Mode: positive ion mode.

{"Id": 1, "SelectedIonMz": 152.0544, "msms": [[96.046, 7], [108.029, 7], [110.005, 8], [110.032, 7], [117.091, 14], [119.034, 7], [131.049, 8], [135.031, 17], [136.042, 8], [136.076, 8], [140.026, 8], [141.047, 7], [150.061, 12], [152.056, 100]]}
Tentative composition C4H10NO5+. Possibly formed in the source. RT 0.4 min.

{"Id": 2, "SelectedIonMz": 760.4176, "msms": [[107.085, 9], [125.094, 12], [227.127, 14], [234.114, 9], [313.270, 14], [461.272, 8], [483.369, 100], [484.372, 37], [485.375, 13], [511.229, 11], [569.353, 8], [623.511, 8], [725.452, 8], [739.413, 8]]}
Tentative composition C34H67NO15P+. Another ion of the same compound would help confirm this. Confidence 0.55. RT 6.5 min.
Fragment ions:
- 107.085 C8H11+
- 125.094 C8H13O+
- 227.127 C12H19O4+
- 313.270 C19H37O3+
- 461.272 C23H41O9+
- 511.229 C22H40O11P+

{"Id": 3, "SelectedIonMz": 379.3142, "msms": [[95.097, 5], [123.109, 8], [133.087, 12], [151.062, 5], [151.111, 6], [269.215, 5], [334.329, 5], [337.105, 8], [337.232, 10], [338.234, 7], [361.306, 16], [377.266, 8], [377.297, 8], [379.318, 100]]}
Tentative composition C22H44NaO3+. Another ion of the same compound would help confirm this. RT 7.6 min.

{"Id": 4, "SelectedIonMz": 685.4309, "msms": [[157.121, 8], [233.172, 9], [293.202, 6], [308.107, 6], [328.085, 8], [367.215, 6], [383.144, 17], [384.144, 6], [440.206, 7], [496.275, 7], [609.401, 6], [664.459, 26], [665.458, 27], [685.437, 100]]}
Tentative composition C42H63NaO4P+. Another ion of the same compound would help confirm this. RT 9.0 min.

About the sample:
Source: Homo sapiens
Mass spectrometer: maXis
Run details: material: skin swab
Data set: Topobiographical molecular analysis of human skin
